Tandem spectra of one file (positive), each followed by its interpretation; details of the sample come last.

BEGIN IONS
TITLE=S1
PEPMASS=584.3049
584.3052 999 precursor
127.0868 345 C6H11N2O+
155.0804 286 C7H11N2O2+
438.2317 214
268.1265 136
430.2292 131
171.0776 111 C10H9N3+•
439.2364 91
410.2375 67
325.1464 62
527.2761 59
143.0813 46 C6H11N2O2+
156.0884 45 C5H10N5O+
128.0912 42
195.1505 42
129.0959 40
302.1657 39
130.0500 36 C5H8NO3+
353.2231 33 C22H29N2O2+
244.1287 31
256.1670 31
431.2325 31
END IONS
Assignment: Likely formula C25H41N7O9 ([M+H]+, ion C25H42N7O9+). This scan alone may not settle the call. Retention time: 85 s.

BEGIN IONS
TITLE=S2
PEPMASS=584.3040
584.3035 999 precursor
127.0861 484 C6H11N2O+
438.2322 378
155.0820 369 C7H11N2O2+
171.0724 120
430.2273 109
143.0763 96
410.2396 75
439.2369 75
147.0751 72 C5H11N2O3+
325.1505 68
101.0703 49 C4H9N2O+
414.1978 47 C17H28N5O7+
130.0515 46
240.1348 46
527.2808 43 C23H39N6O8+
566.2953 41 C25H40N7O8+
431.2094 39 C18H31N4O8+
114.0470 36
195.1468 36
268.1194 36 C14H14N5O+
104.9052 34
END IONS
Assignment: Likely formula C25H41N7O9 ([M+H]+, ion C25H42N7O9+). This scan alone may not settle the call. Retention time: 86 s.

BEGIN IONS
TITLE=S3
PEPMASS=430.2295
302.1721 999
272.1605 374 C12H22N3O4+
86.0600 369 C4H8NO+
303.1753 177
325.2226 172 C16H29N4O3+
329.1834 167
143.0838 132
428.2507 123
155.0832 121
169.1291 97
127.0882 86
229.1537 74 C11H21N2O3+
254.1496 65 C12H20N3O3+
198.1377 57
410.2456 56
245.1171 54 C15H17O3+
215.1391 53 C10H19N2O3+
187.1107 49 C13H15O+
197.1328 46 C15H17+
353.2362 44
299.1376 42 C17H19N2O3+
189.1275 42 C13H17O+
END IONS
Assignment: Likely formula C18H31N5O7 ([M+H]+, ion C18H32N5O7+). Class: Carboxylic acids and derivatives. This scan alone may not settle the call. Retention time: 86 s.
Possible structures for C18H31N5O7 [M+H]+ (probability): CC(C)CC(NC(=O)CN)C(=O)N1CC(O)CC1C(=O)NCC(=O)NC(C)C(=O)O (in silico) (8%); CCC(C)C(NC(=O)CN)C(=O)N1CC(O)CC1C(=O)NCC(=O)NC(C)C(=O)O (in silico) (3%); other (89%)

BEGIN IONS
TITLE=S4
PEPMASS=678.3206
678.3209 999 precursor
235.0821 647
304.1024 462
190.0625 345 C11H10O3+•
435.1956 328
322.1121 301
244.1265 287
193.0713 154
417.1889 154
147.0748 137
217.0709 110
390.1965 70
259.0821 69
191.0560 66 C8H7N4O2+
171.0620 59
661.2951 59 C29H41N8O10+
305.0957 56
435.1558 55 C13H23N8O9+
389.1893 54
294.1175 53
281.1505 52
189.0722 51
END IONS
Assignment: Tentative composition C29H44N9O10+. This scan alone may not settle the call. Retention time: 87 s.

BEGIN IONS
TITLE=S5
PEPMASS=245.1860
86.0961 999 C5H12N+
245.1860 201 precursor
120.0787 118
132.1021 72 C6H14NO2+
97.9910 68
187.1002 68
84.0803 65 C5H10N+
208.0106 55
87.1034 51
159.0767 46 C6H11N2O3+
186.9634 46
130.0857 38
227.1748 36
111.9622 34
172.1217 32
199.1774 30
217.1364 27
END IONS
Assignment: [M+H]+ of C12H24N2O3; probably H-Ile-Leu-OH, CCC(C)C(N)C(=O)NC(CC(C)C)C(=O)O or a near isomer. Class: Carboxylic acids and derivatives. Retention time: 87 s.
Possible structures for C12H24N2O3 [M+H]+ (probability): Leucylleucine, CC(C)CC(N)C(=O)NC(CC(C)C)C(=O)O (30%); H-Leu-Ile-OH, CCC(C)C(NC(=O)C(N)CC(C)C)C(=O)O (8%); H-Ile-Leu-OH, CCC(C)C(N)C(=O)NC(CC(C)C)C(=O)O (6%); Isoleucylisoleucine, CCC(C)C(N)C(=O)NC(C(=O)O)C(C)CC (4%); other (52%)

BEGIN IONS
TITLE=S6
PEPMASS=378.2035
235.1456 999 C18H19+
136.0754 951 C8H10NO+
116.0709 929 C5H10NO2+
263.1333 232
173.0903 137 C7H13N2O3+
197.1239 121
120.0794 109 C8H10N+
169.1343 109 C9H17N2O+
230.1162 92 C14H16NO2+
215.1405 86
91.0544 69 C7H7+
190.1124 66
236.1540 60
327.1426 60
116.1359 58
235.1013 47
358.9177 47
116.0390 45
279.1295 45
137.0756 44
230.0935 42
260.0966 42
END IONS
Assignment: [M+H]+ of C19H27N3O5; a weak lead is Tyr-Val-Pro, CC(C)C(NC(=O)C(N)Cc1ccc(O)cc1)C(=O)N1CCCC1C(=O)O or something close to it. Class: Carboxylic acids and derivatives. Retention time: 88 s.
Possible structures for C19H27N3O5 [M+H]+ (probability): Val-Tyr-Pro, CC(C)C(N)C(=O)NC(Cc1ccc(O)cc1)C(=O)N1CCCC1C(=O)O (27%); Tyr-Val-Pro, CC(C)C(NC(=O)C(N)Cc1ccc(O)cc1)C(=O)N1CCCC1C(=O)O (20%); other (53%)

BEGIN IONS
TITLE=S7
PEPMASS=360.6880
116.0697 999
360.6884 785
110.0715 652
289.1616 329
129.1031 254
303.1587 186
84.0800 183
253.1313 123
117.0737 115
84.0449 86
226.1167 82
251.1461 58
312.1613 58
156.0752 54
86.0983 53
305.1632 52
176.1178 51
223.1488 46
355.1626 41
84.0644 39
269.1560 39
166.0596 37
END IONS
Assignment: Low-mass fragments fit 129.1031 C6H13N2O+, 116.0697 C5H10NO2+, 84.0800 C5H10N+, 84.0449 C4H6NO+. Retention time: 89 s.

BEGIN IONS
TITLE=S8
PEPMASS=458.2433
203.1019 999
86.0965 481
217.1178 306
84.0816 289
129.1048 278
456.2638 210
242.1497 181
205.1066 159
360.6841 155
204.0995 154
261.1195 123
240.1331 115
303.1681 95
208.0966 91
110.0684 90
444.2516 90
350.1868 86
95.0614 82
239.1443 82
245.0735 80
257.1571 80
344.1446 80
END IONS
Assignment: Low-mass fragments fit 86.0965 C5H12N+, 84.0816 C5H10N+. Retention time: 89 s.

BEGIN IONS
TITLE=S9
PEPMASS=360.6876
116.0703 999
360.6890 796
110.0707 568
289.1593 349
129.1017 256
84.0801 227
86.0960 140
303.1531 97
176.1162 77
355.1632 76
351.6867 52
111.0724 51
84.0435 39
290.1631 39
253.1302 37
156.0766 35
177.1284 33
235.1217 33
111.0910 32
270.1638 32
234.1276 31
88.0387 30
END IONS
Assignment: Low-mass fragments fit 116.0703 C5H10NO2+, 86.0960 C5H12N+, 84.0801 C5H10N+. Retention time: 90 s.

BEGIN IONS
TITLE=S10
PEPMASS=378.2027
116.0688 999
136.0750 855 C8H10NO+
235.1420 737 C13H19N2O2+
120.0827 129
236.1435 114
137.0768 88
173.0921 88 C7H13N2O3+
263.1403 86
91.0541 61 C7H7+
119.0471 53
121.0829 47
205.0929 45
376.1818 45
196.0530 42
107.0470 41
215.1230 40
241.0808 39
134.0562 36
242.0623 35
224.9967 34
130.0544 33
182.0529 33
END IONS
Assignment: Composition C19H28N3O5+; not identified further. Class: Carboxylic acids and derivatives. Retention time: 90 s.

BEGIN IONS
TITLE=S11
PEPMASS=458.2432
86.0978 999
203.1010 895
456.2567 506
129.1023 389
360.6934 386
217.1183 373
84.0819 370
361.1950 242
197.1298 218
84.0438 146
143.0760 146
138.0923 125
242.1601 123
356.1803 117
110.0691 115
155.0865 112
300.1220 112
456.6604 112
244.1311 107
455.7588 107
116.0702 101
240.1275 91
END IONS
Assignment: Low-mass fragments fit 116.0702 C5H10NO2+, 84.0438 C4H6NO+. Retention time: 90 s.

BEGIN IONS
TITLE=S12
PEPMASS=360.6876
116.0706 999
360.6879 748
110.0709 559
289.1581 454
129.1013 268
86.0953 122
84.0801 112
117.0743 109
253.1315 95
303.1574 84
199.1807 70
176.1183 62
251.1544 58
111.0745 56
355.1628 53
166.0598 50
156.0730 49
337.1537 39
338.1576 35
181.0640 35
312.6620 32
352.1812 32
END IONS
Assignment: Low-mass fragments fit 116.0706 C5H10NO2+, 86.0953 C5H12N+, 84.0801 C5H10N+. Retention time: 91 s.

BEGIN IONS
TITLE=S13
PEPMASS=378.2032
136.0758 999 C8H10NO+
116.0706 785 C5H10NO2+
235.1434 750 C13H19N2O2+
263.1406 246 C17H17N3+•
137.0756 145
236.1463 107
120.0806 97 C8H10N+
110.0770 82
119.0479 70 C8H7O+
173.1085 68
319.2202 61
117.0749 59
330.0775 56
91.0641 52
195.0789 51 C14H11O+
214.0008 51
169.1358 49
136.0373 48
178.1031 48
173.0927 45 C7H13N2O3+
358.6534 45
84.9618 44
END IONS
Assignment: [M+H]+ of C19H27N3O5; probably Tyr-Val-Pro, CC(C)C(NC(=O)C(N)Cc1ccc(O)cc1)C(=O)N1CCCC1C(=O)O or a near isomer. Class: Carboxylic acids and derivatives. Retention time: 91 s.
Possible structures for C19H27N3O5 [M+H]+ (probability): Tyr-Val-Pro, CC(C)C(NC(=O)C(N)Cc1ccc(O)cc1)C(=O)N1CCCC1C(=O)O (74%); other (26%)

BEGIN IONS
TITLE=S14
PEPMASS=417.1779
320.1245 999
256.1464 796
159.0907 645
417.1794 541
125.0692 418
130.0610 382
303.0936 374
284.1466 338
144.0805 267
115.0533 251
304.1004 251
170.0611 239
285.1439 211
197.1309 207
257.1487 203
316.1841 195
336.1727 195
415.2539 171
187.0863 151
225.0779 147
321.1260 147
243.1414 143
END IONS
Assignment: Low-mass fragments fit 159.0907 C10H11N2+, 144.0805 C10H10N+. Retention time: 91 s.

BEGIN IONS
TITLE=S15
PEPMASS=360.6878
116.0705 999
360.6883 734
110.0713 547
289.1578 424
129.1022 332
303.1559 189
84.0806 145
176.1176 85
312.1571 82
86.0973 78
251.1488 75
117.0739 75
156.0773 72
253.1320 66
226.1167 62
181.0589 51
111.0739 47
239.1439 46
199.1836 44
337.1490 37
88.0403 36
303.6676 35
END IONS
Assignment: Low-mass fragments fit 116.0705 C5H10NO2+, 86.0973 C5H12N+, 84.0806 C5H10N+. Retention time: 92 s.

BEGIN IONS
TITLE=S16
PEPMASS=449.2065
247.1104 999 C10H19N2O3S+
104.0527 846 C4H10NS+
116.0713 785 C5H10NO2+
185.0933 735 C11H11N3+•
316.1311 441 C13H22N3O4S+
203.1042 411 C11H13N3O+•
130.0856 378 C6H12NO2+
175.1077 210 C7H15N2O3+
249.1200 210
449.2058 164 precursor
233.0950 132
205.0990 113
141.0670 103
334.1460 101
317.1330 97
318.1222 88
426.6758 82
387.1621 80
157.0992 78
248.1041 76 C9H18N3O3S+
360.6967 76
158.0874 73
END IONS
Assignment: [M+H]+ of C18H32N4O7S; probably CSCCC(NC(=O)C(NC(=O)C(N)C(C)O)C(C)O)C(=O)N1CCCC1C(=O)O or a near isomer. Class: Carboxylic acids and derivatives. Retention time: 94 s.
Possible structures for C18H32N4O7S [M+H]+ (probability): CSCCC(NC(=O)C(NC(=O)C(N)C(C)O)C(C)O)C(=O)N1CCCC1C(=O)O (75%); other (25%)

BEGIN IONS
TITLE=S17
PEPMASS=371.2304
371.2296 999 precursor
129.1021 954 C6H13N2O+
240.1334 859 C11H18N3O3+
258.1465 278
84.0820 195
84.0465 145
180.1354 130 C9H16N4+•
241.1364 121
222.1246 104
139.0858 102 C7H11N2O+
197.1267 95 C10H17N2O2+
319.9738 95
175.9742 90
165.1024 88 C9H13N2O+
223.1117 88
91.0496 83 C2H7N2O2+
150.0813 83
243.1778 83
220.0599 81
223.1378 78 C7H19N4O4+
315.1022 78
354.2296 76
END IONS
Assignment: Likely formula C17H30N4O5 ([M+H]+, ion C17H31N4O5+). This scan alone may not settle the call. Retention time: 94 s.

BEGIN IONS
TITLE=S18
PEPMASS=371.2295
371.2274 999 precursor
240.1346 564 C11H18N3O3+
129.1026 556 C6H13N2O+
84.0816 183 C5H10N+
258.1518 71
270.1824 56
86.0971 55 C5H12N+
223.1123 38
139.0829 37
116.0695 36 C5H10NO2+
335.2193 35
241.1353 32
241.1419 31 C13H21O4+
229.1584 30
353.2171 30 C17H29N4O4+
87.0999 27
354.2139 25
127.0923 24
185.0434 24 C8H9O5+
272.1328 20
290.0824 20
317.8929 20
END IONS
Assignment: Likely formula C17H30N4O5 ([M+H]+, ion C17H31N4O5+). This scan alone may not settle the call. Retention time: 95 s.

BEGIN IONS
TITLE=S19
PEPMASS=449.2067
104.0526 999 C4H10NS+
185.0923 888 C8H13N2O3+
247.1130 735 C15H19OS+
316.1322 679 C13H22N3O4S+
116.0710 520 C5H10NO2+
203.1010 404 C8H15N2O4+
175.1078 383 C7H15N2O3+
130.0848 346
157.0971 217 C7H13N2O2+
248.1132 209 C10H18NO6+
141.0640 190
186.0932 182
249.1152 151
271.1189 151
86.0963 135 C5H12N+
205.1047 130
244.1325 130 C15H18NO2+
105.0509 122
317.1288 122
288.1505 116 C16H22N3S+
348.1582 106 C14H26N3O5S+
291.1020 100
END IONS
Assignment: [M+H]+ of C18H32N4O7S; probably CSCCC(NC(=O)C(NC(=O)C(N)C(C)O)C(C)O)C(=O)N1CCCC1C(=O)O or a near isomer. Class: Carboxylic acids and derivatives. Retention time: 95 s.
Possible structures for C18H32N4O7S [M+H]+ (probability): CSCCC(NC(=O)C(NC(=O)C(N)C(C)O)C(C)O)C(=O)N1CCCC1C(=O)O (75%); other (25%)

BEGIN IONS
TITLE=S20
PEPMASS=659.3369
659.3370 999 precursor
276.1212 212
390.1669 175
243.1090 145
314.1040 124
626.2845 88 C27H42N6O11+•
133.0653 86 C9H9O+
365.1375 77
199.0748 72 C13H11O2+
226.1078 70
355.1280 70
373.1353 70 C14H21N4O8+
129.1025 67 C6H13N2O+
285.1581 65
342.1749 65
495.2480 65
195.1169 64 C15H15+
122.0982 62
86.1030 61
214.1204 61
125.0752 56
384.2187 56
END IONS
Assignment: Likely formula C27H46N8O11 ([M+H]+, ion C27H47N8O11+). This scan alone may not settle the call. Retention time: 96 s.

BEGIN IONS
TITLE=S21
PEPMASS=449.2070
116.0694 999 C5H10NO2+
104.0528 979 C4H10NS+
203.1026 976 C8H15N2O4+
247.1135 859 C15H19OS+
316.1381 859 C14H22NO7+
185.0916 518 C8H13N2O3+
130.0878 348
449.2088 306 precursor
317.1356 286
157.0970 267 C7H13N2O2+
175.1029 150
158.0983 137 C8H16NS+
146.0309 133
334.1440 124
123.0584 120 C3H11N2OS+
360.6934 120
75.0632 117
131.0886 117
200.9829 114 C5H3N3O4S+•
288.1400 107 C17H22NOS+
84.0789 104
349.1393 101 C14H25N2O6S+
END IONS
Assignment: [M+H]+ of C18H32N4O7S; probably CSCCC(NC(=O)C(NC(=O)C(N)C(C)O)C(C)O)C(=O)N1CCCC1C(=O)O or a near isomer. Class: Carboxylic acids and derivatives. Retention time: 96 s.
Possible structures for C18H32N4O7S [M+H]+ (probability): CSCCC(NC(=O)C(NC(=O)C(N)C(C)O)C(C)O)C(=O)N1CCCC1C(=O)O (75%); other (25%)

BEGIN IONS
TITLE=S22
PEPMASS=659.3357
659.3297 999 precursor
271.1383 184
355.1269 138
373.1359 135 C14H21N4O8+
259.0908 133
296.0861 124
390.1585 117
512.2789 117
241.0835 112
87.0595 105
171.1216 101
297.0663 99
338.0952 97
143.1191 94
643.3226 92
157.0992 89
132.0777 83
641.3206 83 C27H45N8O10+
441.5001 81
83.0581 80
384.2285 78 C22H30N3O3+
258.1113 76 C15H16NO3+
END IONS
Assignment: Likely formula C27H46N8O11 ([M+H]+, ion C27H47N8O11+). Class: Polypeptides. This scan alone may not settle the call. Retention time: 96 s.

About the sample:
Source given for the study: Homo sapiens
Instrument: maXis
Method: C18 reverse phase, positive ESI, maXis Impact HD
Medium: brain heart infusion broth
Strain: Streptococcus vestibularis F0396
Setting: aerobic
Material: culture supernatant
Extract: SPE, 100% methanol elution
Title: HMP cultures full set
MassIVE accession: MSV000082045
